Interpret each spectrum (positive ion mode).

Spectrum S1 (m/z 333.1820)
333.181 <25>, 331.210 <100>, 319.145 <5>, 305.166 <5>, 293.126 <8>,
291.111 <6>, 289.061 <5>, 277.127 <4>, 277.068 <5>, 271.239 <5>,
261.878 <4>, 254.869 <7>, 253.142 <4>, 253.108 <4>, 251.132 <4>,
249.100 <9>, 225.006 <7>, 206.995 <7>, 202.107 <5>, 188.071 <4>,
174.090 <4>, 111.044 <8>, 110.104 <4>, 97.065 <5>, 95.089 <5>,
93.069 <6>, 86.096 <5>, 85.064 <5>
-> Ion formula C16H26N2NaO4+; adduct and structure open. This ion alone may not settle the call. Much of the strong signal is not assigned to this ion. It comes off at 29.2 min.

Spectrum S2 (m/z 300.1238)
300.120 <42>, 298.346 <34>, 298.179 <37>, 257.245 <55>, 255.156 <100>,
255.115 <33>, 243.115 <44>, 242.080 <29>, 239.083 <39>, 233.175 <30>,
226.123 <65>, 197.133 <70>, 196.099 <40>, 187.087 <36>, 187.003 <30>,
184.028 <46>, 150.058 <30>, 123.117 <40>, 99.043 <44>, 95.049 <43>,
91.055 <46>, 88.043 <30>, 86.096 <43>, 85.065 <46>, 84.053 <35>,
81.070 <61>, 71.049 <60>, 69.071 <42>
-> Low-mass fragments fit 91.055 C7H7+, 86.096 C5H12N+, 85.065 C5H9O+, 81.070 C6H9+. It comes off at 29.3 min.

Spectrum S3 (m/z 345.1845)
345.189 <3>, 343.115 <3>, 327.087 <2>, 257.164 <1>, 247.116 <3>,
246.113 <14> (C14H16NO3+ loss of C5H9NO), 240.234 <1>, 219.120 <4>, 218.117 <23> (C13H16NO2+ loss of C6H9NO2), 206.097 <1>,
200.106 <1>, 188.107 <4> (C12H14NO+ loss of C7H11NO3), 188.071 <2>, 187.094 <13>, 186.092 <100> (C12H12NO+ loss of C7H13NO3),
184.076 <3>, 180.103 <3>, 178.083 <1>, 166.086 <2>, 140.107 <7> (C8H14NO+),
139.097 <2>, 138.091 <28> (C8H12NO+), 120.081 <5> (C8H10N+), 110.096 <2>, 96.044 <2>,
91.054 <5> (C7H7+), 84.044 <2>, 72.080 <4> (C4H10N+)
-> Tentative composition C19H25N2O4+. (p = 0.64). It comes off at 29.4 min.

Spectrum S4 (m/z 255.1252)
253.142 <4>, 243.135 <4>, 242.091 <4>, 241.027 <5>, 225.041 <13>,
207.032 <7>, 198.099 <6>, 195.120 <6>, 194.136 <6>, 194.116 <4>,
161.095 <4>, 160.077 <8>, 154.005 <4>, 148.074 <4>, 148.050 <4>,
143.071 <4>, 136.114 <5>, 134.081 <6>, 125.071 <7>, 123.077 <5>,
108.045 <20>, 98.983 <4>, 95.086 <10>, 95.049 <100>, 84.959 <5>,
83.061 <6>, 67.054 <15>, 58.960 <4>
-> Low-mass fragments fit 95.086 C7H11+, 83.061 C4H7N2+, 67.054 C5H7+. It comes off at 29.4 min.

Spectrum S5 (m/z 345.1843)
343.114 <1>, 327.088 <1>, 307.062 <1>, 247.118 <3>, 246.112 <11> (C14H16NO3+ loss of C5H9NO),
240.231 <1>, 219.121 <2>, 218.118 <16> (C13H16NO2+ loss of C6H9NO2), 189.112 <1>, 188.108 <5> (C12H14NO+ loss of C7H11NO3),
187.095 <13>, 186.091 <100> (C12H12NO+ loss of C7H13NO3), 184.077 <3>, 180.101 <4> (C10H14NO2+ loss of C9H11NO2), 156.100 <2>,
140.107 <8> (C8H14NO+), 139.096 <2>, 138.091 <26> (C8H12NO+), 120.080 <5> (C8H10N+), 111.080 <1>,
110.096 <4> (C7H12N+), 91.054 <2>, 84.045 <1>, 81.070 <2>, 72.080 <2>
-> Tentative composition C19H25N2O4+. (p = 0.64). It comes off at 29.4 min.

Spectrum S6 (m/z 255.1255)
253.095 <6>, 225.044 <8>, 207.135 <5>, 199.006 <5>, 196.002 <7>,
195.099 <6>, 186.031 <8>, 184.073 <5>, 183.910 <5>, 178.129 <6>,
136.113 <6>, 135.006 <6>, 133.104 <10>, 125.072 <5>, 119.084 <6>,
117.997 <8>, 108.044 <8>, 107.048 <6>, 96.053 <25>, 95.049 <100> (C6H7O+ loss of C7H12O4),
93.070 <5> (C7H9+ loss of C6H10O5), 89.061 <8> (C4H9O2+ loss of C9H10O3), 83.084 <10> (C6H11+ loss of C7H8O5), 81.070 <20> (C6H9+ loss of C7H10O5), 79.055 <6> (C6H7+ loss of C7H12O5),
69.069 <12> (C5H9+ loss of C8H10O5), 67.054 <10> (C5H7+ loss of C8H12O5), 59.012 <5>
-> Tentative composition C13H19O5+. (p = 0.60). It comes off at 29.4 min.

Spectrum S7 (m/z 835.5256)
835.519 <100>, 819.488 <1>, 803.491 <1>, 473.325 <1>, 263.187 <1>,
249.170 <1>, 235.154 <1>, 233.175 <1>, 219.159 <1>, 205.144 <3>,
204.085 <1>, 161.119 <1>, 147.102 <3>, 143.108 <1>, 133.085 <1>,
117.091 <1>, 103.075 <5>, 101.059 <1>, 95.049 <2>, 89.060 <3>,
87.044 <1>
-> Losses from the precursor: CH4O to 803.491. Low-mass fragments fit 143.108 C8H15O2+, 89.060 C4H9O2+, 87.044 C4H7O2+. It comes off at 29.6 min.

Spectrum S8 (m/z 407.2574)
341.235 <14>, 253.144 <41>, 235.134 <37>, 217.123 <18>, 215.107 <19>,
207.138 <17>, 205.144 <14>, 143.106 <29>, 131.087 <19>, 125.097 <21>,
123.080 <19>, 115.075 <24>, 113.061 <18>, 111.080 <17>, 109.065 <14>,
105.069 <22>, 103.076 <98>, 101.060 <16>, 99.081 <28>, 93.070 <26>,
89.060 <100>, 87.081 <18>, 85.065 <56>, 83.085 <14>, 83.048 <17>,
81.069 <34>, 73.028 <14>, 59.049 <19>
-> Low-mass fragments fit 131.087 C10H11+, 125.097 C8H13O+, 113.061 C6H9O2+, 109.065 C7H9O+, 93.070 C7H9+, 89.060 C4H9O2+, 83.085 C6H11+, 81.069 C6H9+, 73.028 C3H5O2+, 59.049 C3H7O+. Candidate ion formulas, none certain: C22H35N2O5+ 0.36. It comes off at 29.6 min.

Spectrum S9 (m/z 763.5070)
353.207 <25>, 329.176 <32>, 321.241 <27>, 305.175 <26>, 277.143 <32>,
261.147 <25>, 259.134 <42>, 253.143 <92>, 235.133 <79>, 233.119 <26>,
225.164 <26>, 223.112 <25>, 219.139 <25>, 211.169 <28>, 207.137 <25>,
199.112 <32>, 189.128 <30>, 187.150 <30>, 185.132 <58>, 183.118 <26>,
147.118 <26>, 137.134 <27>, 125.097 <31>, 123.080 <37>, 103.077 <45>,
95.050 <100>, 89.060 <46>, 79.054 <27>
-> Low-mass fragments fit 147.118 C11H15+, 137.134 C10H17+, 89.060 C4H9O2+, 79.054 C6H7+. It comes off at 29.6 min.

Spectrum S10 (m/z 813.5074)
813.502 <19> (C43H73O14+ precursor), 811.510 <14>, 617.370 <11> (C28H57O14+ loss of C15H16), 487.271 <15>, 405.225 <9> (C23H33O6+),
401.254 <11> (C21H37O7+), 387.217 <10> (C23H31O5+), 369.207 <11> (C23H29O4+), 365.234 <12> (C21H33O5+), 347.220 <17> (C21H31O4+),
345.169 <11> (C20H25O5+), 283.153 <13> (C15H23O5+), 271.154 <10> (C14H23O5+), 265.144 <14> (C15H21O4+), 254.147 <25>,
253.143 <100> (C14H21O4+), 247.134 <13> (C15H19O3+), 239.128 <12> (C13H19O4+), 235.133 <61> (C14H19O3+), 223.169 <11> (C14H23O2+),
217.122 <17> (C14H17O2+), 204.088 <12>, 199.111 <11> (C14H15O+), 195.139 <10> (C12H19O2+), 125.096 <52> (C8H13O+),
103.075 <24> (C5H11O2+), 95.049 <19> (C6H7O+), 89.060 <12> (C4H9O2+)
-> Likely formula C43H72O14 ([M+H]+, ion C43H73O14+). (p = 0.75). It comes off at 29.6 min.

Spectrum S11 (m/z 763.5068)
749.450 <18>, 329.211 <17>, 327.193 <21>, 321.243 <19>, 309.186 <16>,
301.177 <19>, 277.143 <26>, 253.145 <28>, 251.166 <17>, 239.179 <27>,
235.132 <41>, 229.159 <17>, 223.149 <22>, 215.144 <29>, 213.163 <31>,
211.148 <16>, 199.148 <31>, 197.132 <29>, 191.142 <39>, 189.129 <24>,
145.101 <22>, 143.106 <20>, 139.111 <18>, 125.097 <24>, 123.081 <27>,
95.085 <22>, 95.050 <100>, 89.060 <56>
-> Low-mass fragments fit 145.101 C11H13+, 125.097 C8H13O+, 95.085 C7H11+, 89.060 C4H9O2+. It comes off at 29.6 min.

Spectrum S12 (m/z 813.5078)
813.508 <20>, 487.269 <16>, 469.259 <22>, 401.253 <11> (C21H37O7+), 387.217 <19> (C23H31O5+),
347.222 <24> (C21H31O4+), 329.211 <14> (C21H29O3+), 283.154 <19> (C15H23O5+), 271.155 <13> (C14H23O5+), 267.159 <14> (C15H23O4+),
265.143 <17> (C15H21O4+), 254.148 <16>, 253.144 <100> (C14H21O4+), 239.127 <21> (C13H19O4+), 236.136 <13>,
235.133 <70> (C14H19O3+), 223.171 <14> (C14H23O2+), 217.123 <19> (C14H17O2+), 204.086 <14>, 199.112 <12> (C14H15O+),
195.137 <16> (C12H19O2+), 189.127 <13> (C13H17O+), 143.107 <20> (C8H15O2+), 125.096 <51> (C8H13O+), 109.065 <11> (C7H9O+),
103.076 <11> (C5H11O2+), 95.050 <14> (C6H7O+), 89.059 <18> (C4H9O2+)
-> Likely formula C43H72O14 ([M+H]+, ion C43H73O14+). (p = 0.75). It comes off at 29.7 min.

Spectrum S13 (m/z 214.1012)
214.098 <9> (C12H12N3O+ precursor), 201.087 <5>, 200.081 <29>, 199.076 <100> (C11H9N3O+•), 197.005 <2>,
193.929 <3>, 188.106 <2>, 187.123 <6>, 185.095 <3>, 185.062 <3>,
184.089 <7>, 184.049 <2>, 183.079 <5>, 182.067 <2>, 181.065 <8>,
181.029 <3>, 172.088 <3>, 171.081 <4>, 166.006 <2>, 160.073 <2>,
143.085 <2>, 111.044 <2>, 105.035 <3>, 97.992 <2>, 86.096 <2>,
79.053 <2>, 71.069 <2>, 70.980 <3>
-> Likely formula C12H11N3O ([M+H]+, ion C12H12N3O+). (p = 0.75). It comes off at 29.7 min.

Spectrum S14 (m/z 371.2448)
371.241 <100> (C18H36NaO6+ precursor), 369.224 <1>, 351.213 <1>, 334.074 <1>, 330.198 <3>,
329.194 <16> (C15H30NaO6+ loss of C3H6), 320.049 <1>, 319.050 <2>, 316.061 <1>, 226.088 <1>,
124.040 <1>
-> Tentative composition C18H36NaO6+. A better scan would help confirm this. (p = 0.72). It comes off at 29.8 min.

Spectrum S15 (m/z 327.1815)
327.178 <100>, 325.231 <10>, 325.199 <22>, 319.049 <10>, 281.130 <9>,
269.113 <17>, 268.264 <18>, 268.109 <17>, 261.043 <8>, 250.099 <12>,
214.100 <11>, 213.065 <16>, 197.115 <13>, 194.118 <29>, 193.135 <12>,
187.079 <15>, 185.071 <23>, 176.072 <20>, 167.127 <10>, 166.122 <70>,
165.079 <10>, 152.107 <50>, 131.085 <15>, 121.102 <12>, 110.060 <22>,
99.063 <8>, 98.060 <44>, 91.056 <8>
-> Low-mass fragments fit 121.102 C9H13+. It comes off at 29.8 min.

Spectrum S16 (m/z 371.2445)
371.241 <100> (C18H36NaO6+ precursor), 351.216 <1>, 330.198 <3>, 329.194 <14> (C15H30NaO6+ loss of C3H6)
-> Tentative composition C18H36NaO6+. (p = 0.60). It comes off at 29.8 min.

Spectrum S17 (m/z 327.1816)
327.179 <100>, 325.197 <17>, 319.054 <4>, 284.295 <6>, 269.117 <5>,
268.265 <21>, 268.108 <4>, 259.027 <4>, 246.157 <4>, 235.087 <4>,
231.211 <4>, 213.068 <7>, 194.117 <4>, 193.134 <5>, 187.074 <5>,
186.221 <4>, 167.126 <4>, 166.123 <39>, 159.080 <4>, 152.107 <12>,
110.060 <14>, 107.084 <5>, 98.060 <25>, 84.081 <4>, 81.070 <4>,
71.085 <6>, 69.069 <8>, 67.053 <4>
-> Low-mass fragments fit 166.123 C10H16NO+, 84.081 C5H10N+, 81.070 C6H9+, 71.085 C5H11+, 69.069 C5H9+. It comes off at 29.9 min.

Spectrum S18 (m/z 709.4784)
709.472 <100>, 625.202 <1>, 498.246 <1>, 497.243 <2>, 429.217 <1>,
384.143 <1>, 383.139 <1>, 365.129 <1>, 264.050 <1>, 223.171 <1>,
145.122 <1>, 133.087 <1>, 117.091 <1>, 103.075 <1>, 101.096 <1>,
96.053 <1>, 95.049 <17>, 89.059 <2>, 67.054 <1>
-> Low-mass fragments fit 133.087 C6H13O3+, 89.059 C4H9O2+. It comes off at 30.2 min.

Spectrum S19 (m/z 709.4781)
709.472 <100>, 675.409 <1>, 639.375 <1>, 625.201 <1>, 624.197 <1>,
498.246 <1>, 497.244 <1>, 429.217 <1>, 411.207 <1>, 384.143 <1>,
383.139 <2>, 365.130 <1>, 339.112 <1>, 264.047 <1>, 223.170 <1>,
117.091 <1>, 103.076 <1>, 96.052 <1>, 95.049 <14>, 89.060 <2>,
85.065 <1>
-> Low-mass fragments fit 89.060 C4H9O2+, 85.065 C5H9O+. It comes off at 30.2 min.

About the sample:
Source: Nocardia
MS platform: maXis
Preparation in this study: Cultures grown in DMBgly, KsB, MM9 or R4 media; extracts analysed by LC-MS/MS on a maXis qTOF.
Sample: medium: MM9; strain: IFM0406
Data set: Dataset Creation from GNPS Molcular Networking - Pseudomonas, streptomycetes, and Nocardia spp.
Accession: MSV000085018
